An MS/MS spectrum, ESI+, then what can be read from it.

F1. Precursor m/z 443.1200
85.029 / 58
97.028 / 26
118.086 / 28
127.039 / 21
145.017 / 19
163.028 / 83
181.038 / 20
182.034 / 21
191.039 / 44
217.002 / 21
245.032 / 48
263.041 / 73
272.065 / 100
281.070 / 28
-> Low-mass fragments fit 118.086 C5H12NO2+, 85.029 C4H5O2+. No confident formula. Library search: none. tR 20 s.

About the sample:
Organism or sample type: Homo sapiens
Instrument: Q Exactive
Time: day 1
Material: oral cavity swab
Method: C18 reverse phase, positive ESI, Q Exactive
Extract: ethanol-water (9:1)
